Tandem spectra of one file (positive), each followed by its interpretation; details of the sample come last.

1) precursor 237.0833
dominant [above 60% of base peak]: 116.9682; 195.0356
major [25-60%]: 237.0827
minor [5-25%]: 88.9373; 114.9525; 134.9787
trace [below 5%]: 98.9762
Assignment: Reads as calcium adduct ion (CaC8H21O3S+). RT = 210 s

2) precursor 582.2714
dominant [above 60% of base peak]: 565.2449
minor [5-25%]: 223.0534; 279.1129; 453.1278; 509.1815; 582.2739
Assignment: Ion formula probably C29H46NO7P2+. RT = 213 s.
Peak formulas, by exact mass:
- 279.1129 C8H25O6P2+
- 565.2449 C29H43O7P2+ (NH3 lost)
- 582.2739 C29H46NO7P2+ precursor

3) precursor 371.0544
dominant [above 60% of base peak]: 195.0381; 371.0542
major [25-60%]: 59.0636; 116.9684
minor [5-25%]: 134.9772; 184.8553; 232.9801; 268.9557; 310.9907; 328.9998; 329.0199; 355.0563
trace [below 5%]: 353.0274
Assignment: Likely metal adduct ion. This scan alone may not settle the call. RT = 207 s

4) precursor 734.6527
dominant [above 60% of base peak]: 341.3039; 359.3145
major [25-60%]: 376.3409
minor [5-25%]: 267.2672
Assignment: A weak lead: MG 18:0, C21H42O4, [2M+NH4]+. Another ion of the same compound would help confirm this. RT = 221 s.
Peak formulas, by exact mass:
- 267.2672 C18H35O+
- 341.3039 C21H41O3+
- 359.3145 C21H43O4+
- 376.3409 C21H46NO4+

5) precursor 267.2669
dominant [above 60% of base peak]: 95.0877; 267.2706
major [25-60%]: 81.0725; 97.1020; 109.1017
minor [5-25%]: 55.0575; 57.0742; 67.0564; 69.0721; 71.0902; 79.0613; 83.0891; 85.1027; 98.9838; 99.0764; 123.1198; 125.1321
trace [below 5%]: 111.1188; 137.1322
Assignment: Ion formula C18H35O+; adduct and structure open. This scan alone may not settle the call. Much of the strong signal is not assigned to this ion. RT = 227 s

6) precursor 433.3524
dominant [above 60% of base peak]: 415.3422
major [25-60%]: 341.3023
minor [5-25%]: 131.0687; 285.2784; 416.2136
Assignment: Ranked ion formulas (unconfirmed): C25H45N4O2+ (58% of fragment height). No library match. RT = 207 s

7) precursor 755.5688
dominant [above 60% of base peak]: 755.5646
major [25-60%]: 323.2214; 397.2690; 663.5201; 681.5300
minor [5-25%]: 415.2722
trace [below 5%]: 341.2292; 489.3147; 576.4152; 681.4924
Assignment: Ranked ion formulas (unconfirmed): C41H79N4O6S+ (95% of fragment height). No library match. RT = 226 s

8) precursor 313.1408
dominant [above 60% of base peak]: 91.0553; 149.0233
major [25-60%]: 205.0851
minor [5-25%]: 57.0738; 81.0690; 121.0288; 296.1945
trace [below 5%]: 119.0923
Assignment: Likely Benzyl butyl phthalate, CCCCOC(=O)c1ccccc1C(=O)OCc1ccccc1 or a close isomer (C19H20O4, [M+H]+). Likely class: Benzene and substituted derivatives. RT = 212 s.
Structure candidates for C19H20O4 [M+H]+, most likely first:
- Benzyl butyl phthalate, CCCCOC(=O)c1ccccc1C(=O)OCc1ccccc1, p=44%
- not listed, p=56%
Peak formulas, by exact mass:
- 81.0690 C6H9+
- 91.0553 C7H7+
- 121.0288 C7H5O2+
- 149.0233 C8H5O3+
- 205.0851 C12H13O3+

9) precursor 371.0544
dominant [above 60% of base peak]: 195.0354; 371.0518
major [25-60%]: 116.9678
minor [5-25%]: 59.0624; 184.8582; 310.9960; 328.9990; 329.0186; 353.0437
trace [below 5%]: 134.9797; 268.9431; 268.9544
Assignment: Likely metal adduct ion. RT = 238 s

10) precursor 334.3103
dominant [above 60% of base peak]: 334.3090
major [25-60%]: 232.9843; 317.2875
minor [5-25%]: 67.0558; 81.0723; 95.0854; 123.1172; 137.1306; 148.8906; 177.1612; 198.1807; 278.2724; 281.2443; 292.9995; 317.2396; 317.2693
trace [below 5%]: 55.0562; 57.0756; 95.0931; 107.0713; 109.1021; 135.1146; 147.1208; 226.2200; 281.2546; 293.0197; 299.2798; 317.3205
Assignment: Ion formula probably C22H40NO+. RT = 204 s

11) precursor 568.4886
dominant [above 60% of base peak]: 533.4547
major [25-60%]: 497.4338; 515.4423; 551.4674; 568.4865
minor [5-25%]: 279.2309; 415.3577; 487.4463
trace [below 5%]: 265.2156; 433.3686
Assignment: Neutral losses: NH3 to 551.4674, H2O + NH3 to 533.4547. No confident formula. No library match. RT = 213 s

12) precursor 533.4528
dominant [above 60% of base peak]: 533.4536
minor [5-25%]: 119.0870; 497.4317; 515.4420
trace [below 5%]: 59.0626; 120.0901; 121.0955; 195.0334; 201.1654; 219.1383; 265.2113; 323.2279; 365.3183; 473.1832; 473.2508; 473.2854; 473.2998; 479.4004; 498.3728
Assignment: Low-mass fragments fit 119.0870 C9H11+. Ranked ion formulas (unconfirmed): C29H61N2O6+ (57% of fragment height). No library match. RT = 216 s

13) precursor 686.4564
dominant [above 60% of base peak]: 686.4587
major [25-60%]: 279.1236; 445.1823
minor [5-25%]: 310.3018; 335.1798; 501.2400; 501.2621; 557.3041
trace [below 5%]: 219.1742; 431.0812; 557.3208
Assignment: Ion formula probably C40H64NO8+. This scan alone may not settle the call. RT = 224 s

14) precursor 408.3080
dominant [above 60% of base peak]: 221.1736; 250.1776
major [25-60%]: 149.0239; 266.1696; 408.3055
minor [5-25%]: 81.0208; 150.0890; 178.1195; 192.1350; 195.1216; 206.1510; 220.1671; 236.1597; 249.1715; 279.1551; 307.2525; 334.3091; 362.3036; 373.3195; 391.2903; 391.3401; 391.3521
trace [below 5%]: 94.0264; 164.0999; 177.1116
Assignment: Ion formula probably C22H43NNaO4+. Another ion of the same compound would help confirm this. RT = 205 s.
Peak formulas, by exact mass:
- 81.0208 C4H3NO+•
- 94.0264 C3H5NNaO+
- 150.0890 C7H13NNaO+
- 178.1195 C9H17NNaO+
- 192.1350 C10H19NNaO+
- 206.1510 C11H21NNaO+
- 220.1671 C12H23NNaO+
- 221.1736 C11H25O4+
- 250.1776 C13H25NNaO2+
- 334.3091 C20H41NNaO+ (C2H2O3 lost)
- 362.3036 C21H41NNaO2+ (CH2O2 lost)
- 408.3055 C22H43NNaO4+ precursor

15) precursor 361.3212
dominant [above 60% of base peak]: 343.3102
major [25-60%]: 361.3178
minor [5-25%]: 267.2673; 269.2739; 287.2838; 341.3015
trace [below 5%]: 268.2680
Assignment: Ion formula probably C21H43O4+. The selected precursor is its M+2 isotope peak. RT = 223 s

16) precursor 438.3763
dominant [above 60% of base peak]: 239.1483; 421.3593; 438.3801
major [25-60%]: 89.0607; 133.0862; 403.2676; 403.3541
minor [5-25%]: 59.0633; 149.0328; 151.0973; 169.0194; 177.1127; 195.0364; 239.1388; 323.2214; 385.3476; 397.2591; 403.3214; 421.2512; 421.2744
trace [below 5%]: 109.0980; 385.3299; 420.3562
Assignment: Ion formula C23H52NO6+; adduct and structure open. This scan alone may not settle the call. RT = 216 s

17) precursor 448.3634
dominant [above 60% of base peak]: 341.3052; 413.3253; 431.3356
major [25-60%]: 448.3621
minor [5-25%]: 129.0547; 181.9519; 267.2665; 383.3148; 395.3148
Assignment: Ion formula probably C24H50NO6+. RT = 223 s.
Peak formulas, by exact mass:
- 129.0547 C6H9O3+
- 341.3052 C21H41O3+
- 383.3148 C23H43O4+ (CH7NO2 lost)
- 395.3148 C24H43O4+ (2 H2O + NH3 lost)
- 413.3253 C24H45O5+ (H2O + NH3 lost)
- 431.3356 C24H47O6+ (NH3 lost)
- 448.3621 C24H50NO6+ precursor

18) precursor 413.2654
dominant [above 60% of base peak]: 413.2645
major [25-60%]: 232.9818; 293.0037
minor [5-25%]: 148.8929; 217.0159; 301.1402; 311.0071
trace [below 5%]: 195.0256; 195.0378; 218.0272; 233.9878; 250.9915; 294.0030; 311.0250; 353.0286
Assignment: Ion formula probably C24H38NaO4+. RT = 215 s

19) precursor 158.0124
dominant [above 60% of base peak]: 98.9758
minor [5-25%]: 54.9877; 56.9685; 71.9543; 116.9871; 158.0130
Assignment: Likely inorganic or metal-containing ion. RT = 209 s

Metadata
Species: Homo sapiens
Study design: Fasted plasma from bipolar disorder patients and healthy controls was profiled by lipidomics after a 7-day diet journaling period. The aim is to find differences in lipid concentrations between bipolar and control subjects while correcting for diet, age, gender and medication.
Method: positive mode QTOF
Material: fasted plasma
Clinical group: bipolar disorder (type I)
Data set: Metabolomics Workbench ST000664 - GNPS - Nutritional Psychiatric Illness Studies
